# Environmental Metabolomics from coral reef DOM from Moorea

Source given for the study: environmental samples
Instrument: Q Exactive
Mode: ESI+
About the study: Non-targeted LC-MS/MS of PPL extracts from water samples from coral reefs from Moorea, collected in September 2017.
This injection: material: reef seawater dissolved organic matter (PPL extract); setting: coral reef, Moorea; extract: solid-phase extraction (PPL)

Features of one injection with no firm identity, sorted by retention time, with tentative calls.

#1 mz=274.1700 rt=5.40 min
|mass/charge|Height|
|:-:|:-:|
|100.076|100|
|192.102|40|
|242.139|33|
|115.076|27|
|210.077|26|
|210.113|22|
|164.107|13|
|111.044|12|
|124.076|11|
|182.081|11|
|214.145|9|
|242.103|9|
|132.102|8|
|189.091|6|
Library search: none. Formula: undetermined. Low-mass fragments fit 124.076 C7H10NO+, 100.076 C5H10NO+.

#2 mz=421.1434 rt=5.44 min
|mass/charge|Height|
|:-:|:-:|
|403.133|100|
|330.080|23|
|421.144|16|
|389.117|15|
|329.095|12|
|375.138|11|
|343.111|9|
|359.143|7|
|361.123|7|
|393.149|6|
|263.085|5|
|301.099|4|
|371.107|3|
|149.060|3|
Ion C20H25N2O6S+, likely [M+H]+ of C20H24N2O6S; structure open.
Annotated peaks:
- 263.085 C13H15N2O2S+
- 329.095 C17H17N2O3S+ (C3H8O3 lost)
- 330.080 C17H16NO4S+ (C3H9NO2 lost)
- 343.111 C18H19N2O3S+ (C2H6O3 lost)
- 359.143 C19H23N2O3S+ (CH2O3 lost)
- 361.123 C18H21N2O4S+ (C2H4O2 lost)
- 375.138 C19H23N2O4S+ (CH2O2 lost)
- 389.117 C19H21N2O5S+ (CH4O lost)
- 393.149 C19H25N2O5S+ (CO lost)
- 403.133 C20H23N2O5S+ (H2O lost)
- 421.144 C20H25N2O6S+ precursor

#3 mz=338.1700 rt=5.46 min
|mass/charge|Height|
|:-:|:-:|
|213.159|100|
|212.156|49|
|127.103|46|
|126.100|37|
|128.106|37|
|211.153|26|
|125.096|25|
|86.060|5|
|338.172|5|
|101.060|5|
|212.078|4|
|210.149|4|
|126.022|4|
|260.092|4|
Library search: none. Formula: undetermined. Low-mass fragments fit 125.096 C8H13O+, 101.060 C5H9O2+, 86.060 C4H8NO+.

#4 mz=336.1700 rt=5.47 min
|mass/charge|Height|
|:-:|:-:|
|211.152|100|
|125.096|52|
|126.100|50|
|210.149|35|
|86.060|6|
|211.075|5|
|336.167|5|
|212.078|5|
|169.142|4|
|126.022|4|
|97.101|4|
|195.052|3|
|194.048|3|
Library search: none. Formula: undetermined. Low-mass fragments fit 125.096 C8H13O+, 86.060 C4H8NO+.

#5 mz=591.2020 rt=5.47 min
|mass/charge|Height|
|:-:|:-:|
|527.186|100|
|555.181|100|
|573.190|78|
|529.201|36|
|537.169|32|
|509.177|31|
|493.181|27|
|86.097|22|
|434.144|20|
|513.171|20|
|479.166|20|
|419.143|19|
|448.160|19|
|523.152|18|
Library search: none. Ranked ion formulas (unconfirmed): C22H36N2NaO15+ (score 0.40, explains 96%). Mass differences fit 2 H2O to 555.181, 3 H2O to 537.169, CH2O2 + H2O to 527.186. Low-mass fragments fit 86.097 C5H12N+. Commonly read as 86.097 (leucine or isoleucine immonium), though other structures fit.

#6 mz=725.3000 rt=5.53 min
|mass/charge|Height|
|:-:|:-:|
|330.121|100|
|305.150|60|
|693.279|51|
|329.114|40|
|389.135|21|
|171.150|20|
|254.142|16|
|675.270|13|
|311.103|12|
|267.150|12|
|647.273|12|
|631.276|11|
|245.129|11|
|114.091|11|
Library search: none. Formula: undetermined. Low-mass fragments fit 171.150 C9H19N2O+, 114.091 C6H12NO+.

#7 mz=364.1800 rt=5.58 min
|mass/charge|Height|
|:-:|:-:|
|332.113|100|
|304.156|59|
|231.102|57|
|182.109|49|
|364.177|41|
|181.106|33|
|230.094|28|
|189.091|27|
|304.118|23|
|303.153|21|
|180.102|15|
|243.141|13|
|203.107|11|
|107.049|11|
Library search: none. Formula: undetermined. Low-mass fragments fit 107.049 C7H7O+.

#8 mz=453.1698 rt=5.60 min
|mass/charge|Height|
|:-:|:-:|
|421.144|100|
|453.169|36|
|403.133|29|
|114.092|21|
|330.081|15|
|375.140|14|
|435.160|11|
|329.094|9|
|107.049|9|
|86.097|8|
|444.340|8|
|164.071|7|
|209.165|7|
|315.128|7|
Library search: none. Ranked ion formulas (unconfirmed): C15H30N2NaO12+ (score 0.15, explains 89%). Mass differences fit H2O to 435.160, CH4O to 421.144. Low-mass fragments fit 114.092 C6H12NO+, 107.049 C7H7O+, 86.097 C5H12N+.
